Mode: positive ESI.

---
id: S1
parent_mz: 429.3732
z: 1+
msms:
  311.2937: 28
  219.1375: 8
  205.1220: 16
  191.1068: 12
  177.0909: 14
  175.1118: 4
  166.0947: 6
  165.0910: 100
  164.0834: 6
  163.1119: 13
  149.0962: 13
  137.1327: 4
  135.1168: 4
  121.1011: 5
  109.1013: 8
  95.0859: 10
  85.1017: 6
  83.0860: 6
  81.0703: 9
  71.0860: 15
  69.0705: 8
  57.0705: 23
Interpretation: Small ions: 109.1013 C8H13+, 95.0859 C7H11+, 85.1017 C6H13+, 83.0860 C6H11+, 81.0703 C6H9+, 71.0860 C5H11+, 69.0705 C5H9+, 57.0705 C4H9+. RT 8.6 min.

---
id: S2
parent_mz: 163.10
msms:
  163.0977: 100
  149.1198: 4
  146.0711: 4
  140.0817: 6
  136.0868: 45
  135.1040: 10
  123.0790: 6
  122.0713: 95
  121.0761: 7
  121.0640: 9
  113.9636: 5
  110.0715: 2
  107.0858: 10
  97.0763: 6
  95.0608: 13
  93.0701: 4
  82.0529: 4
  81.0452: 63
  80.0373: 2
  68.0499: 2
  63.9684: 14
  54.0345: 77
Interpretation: Small ions: 107.0858 C8H11+, 95.0608 C5H7N2+, 81.0452 C4H5N2+, 54.0345 C3H4N+. RT 8.6 min.

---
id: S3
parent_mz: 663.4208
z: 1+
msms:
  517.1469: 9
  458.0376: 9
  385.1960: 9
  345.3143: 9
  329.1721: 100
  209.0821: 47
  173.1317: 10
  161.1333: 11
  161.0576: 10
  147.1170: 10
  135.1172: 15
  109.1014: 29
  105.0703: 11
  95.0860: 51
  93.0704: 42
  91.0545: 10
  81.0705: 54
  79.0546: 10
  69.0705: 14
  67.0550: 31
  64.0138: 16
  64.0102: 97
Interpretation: Small ions: 161.1333 C12H17+, 147.1170 C11H15+, 109.1014 C8H13+, 105.0703 C8H9+, 95.0860 C7H11+, 93.0704 C7H9+, 91.0545 C7H7+, 81.0705 C6H9+, 79.0546 C6H7+, 69.0705 C5H9+, 67.0550 C5H7+. RT 8.7 min.

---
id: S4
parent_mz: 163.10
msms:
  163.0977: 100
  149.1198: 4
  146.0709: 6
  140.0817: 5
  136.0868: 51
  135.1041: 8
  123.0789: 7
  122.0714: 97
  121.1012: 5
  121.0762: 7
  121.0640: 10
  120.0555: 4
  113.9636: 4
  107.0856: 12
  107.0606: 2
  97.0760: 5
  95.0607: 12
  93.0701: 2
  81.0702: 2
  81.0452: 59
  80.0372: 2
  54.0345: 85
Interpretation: Small ions: 121.0762 C7H9N2+, 107.0856 C8H11+, 95.0607 C5H7N2+, 81.0452 C4H5N2+, 54.0345 C3H4N+. RT 8.7 min.

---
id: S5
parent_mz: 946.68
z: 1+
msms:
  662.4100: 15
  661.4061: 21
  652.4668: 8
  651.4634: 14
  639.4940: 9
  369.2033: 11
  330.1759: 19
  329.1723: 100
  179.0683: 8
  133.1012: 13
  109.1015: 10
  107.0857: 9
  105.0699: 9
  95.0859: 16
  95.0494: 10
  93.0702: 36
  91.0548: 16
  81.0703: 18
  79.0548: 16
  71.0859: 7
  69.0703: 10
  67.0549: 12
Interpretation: Small ions: 109.1015 C8H13+, 107.0857 C8H11+, 105.0699 C8H9+, 95.0859 C7H11+, 95.0494 C6H7O+, 93.0702 C7H9+, 91.0548 C7H7+, 81.0703 C6H9+, 79.0548 C6H7+, 71.0859 C5H11+, 69.0703 C5H9+, 67.0549 C5H7+. Often a marker: 91.0548 (benzyl or tropylium); isomers are possible. RT 8.7 min.

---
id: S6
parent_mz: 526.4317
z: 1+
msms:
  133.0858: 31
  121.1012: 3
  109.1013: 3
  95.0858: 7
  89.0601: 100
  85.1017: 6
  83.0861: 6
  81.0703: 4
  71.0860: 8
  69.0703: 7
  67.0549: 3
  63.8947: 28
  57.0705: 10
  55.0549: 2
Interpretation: Small ions: 95.0858 C7H11+, 89.0601 C4H9O2+, 85.1017 C6H13+, 83.0861 C6H11+, 71.0860 C5H11+, 69.0703 C5H9+, 57.0705 C4H9+. Often a marker: 89.0601 (polyethylene glycol unit); isomers are possible. RT 8.7 min.

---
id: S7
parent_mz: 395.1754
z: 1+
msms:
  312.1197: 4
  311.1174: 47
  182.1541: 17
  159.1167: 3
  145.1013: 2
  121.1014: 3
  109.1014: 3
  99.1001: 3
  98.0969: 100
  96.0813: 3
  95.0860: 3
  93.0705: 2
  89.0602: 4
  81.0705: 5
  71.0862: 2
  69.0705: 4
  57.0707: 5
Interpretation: Small ions: 98.0969 C6H12N+. RT 8.7 min.

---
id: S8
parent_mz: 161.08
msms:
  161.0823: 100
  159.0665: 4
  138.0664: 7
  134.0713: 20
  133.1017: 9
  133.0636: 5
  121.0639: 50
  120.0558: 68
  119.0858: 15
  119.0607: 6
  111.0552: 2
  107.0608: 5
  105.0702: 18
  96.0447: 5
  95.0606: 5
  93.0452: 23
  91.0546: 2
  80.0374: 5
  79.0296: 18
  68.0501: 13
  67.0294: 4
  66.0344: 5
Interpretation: Small ions: 107.0608 C6H7N2+, 96.0447 C5H6NO+, 95.0606 C5H7N2+, 93.0452 C5H5N2+, 79.0296 C4H3N2+, 68.0501 C4H6N+, 67.0294 C3H3N2+, 66.0344 C4H4N+. RT 8.8 min.

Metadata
Sample origin: Euphorbiaceae
MS platform: Q-Exactive Plus
Preparation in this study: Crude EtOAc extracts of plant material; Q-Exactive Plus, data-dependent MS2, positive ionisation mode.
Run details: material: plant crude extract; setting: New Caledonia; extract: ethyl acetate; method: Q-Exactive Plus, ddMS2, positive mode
Study: New Caledonian Euphorbiaceae part1
